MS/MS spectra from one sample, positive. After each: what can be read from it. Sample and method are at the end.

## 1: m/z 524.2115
top [over 60%]: 131.0490 [C9H7O+]. high [25 to 60%]: 137.0589 [C8H9O2+], 161.0590 [C10H9O2+], 297.1111 [C18H17O4+]. mid [5 to 25%]: 103.0535 [C8H7+], 132.0503, 147.0421 [C9H7O2+], 162.0638, 163.0757 [C10H11O2+], 164.0763, 173.0595 [C11H9O2+], 277.0853 [C18H13O3+], 279.0984 [C18H15O3+], 309.1129.
Which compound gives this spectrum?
Ion C25H34NO11+, likely [M+NH4]+ of C25H30O11; structure open. Confidence 0.77. RT 195 s.
Structure candidates for C25H30O11 [M+NH4]+, most likely first: CC1C(OC(=O)C=Cc2ccccc2)CC2(O)C(C=O)=COC(OC3OC(CO)C(O)C(O)C3O)C12 (7%); COc1cc(C2Oc3c(OC)cc(C=CCO)cc3C2OC2OC(CO)C(O)C(O)C2O)ccc1O (6%); none of these (87%)

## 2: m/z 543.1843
top [over 60%]: 543.1840 [precursor]. mid [5 to 25%]: 189.0941, 219.1004 [C13H15O3+], 309.0730, 381.1314. low [up to 5%]: 220.1045.
Best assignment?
Ion C26H32NaO11+, likely [M+Na]+ of C26H32O11; structure open. Confidence 0.78. RT 226 s.

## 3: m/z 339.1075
top [over 60%]: 147.0432 [C9H7O2+]. mid [5 to 25%]: 119.0482 [C8H7O+], 148.0468. low [up to 5%]: 165.0538.
Annotation?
Tentatively 4-P-Coumaroylquinic acid, O=C(C=Cc1ccc(O)cc1)OC1C(O)CC(O)(C(=O)O)CC1O or a related isomer (C16H18O8, [M+H]+). Confidence 0.58. RT 190 s.
Structure candidates for C16H18O8 [M+H]+, most likely first: O=C(C=Cc1ccc(O)cc1)OC1CC(O)(C(=O)O)CC(O)C1O (30%); 4-P-Coumaroylquinic acid, O=C(C=Cc1ccc(O)cc1)OC1C(O)CC(O)(C(=O)O)CC1O (12%); none of these (58%)

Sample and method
Source given for the study: food metagenome
Acquired on: maXis
Sample metadata: extract: ethanol-water (19:1); method: C18 reverse phase UHPLC, ESI positive, Bruker maXis impact HD; food category: food_source_plant; material: Carrots_raw; setting: solid material, frozen
Dataset: GFOP - Food - Beverage - Data set 1
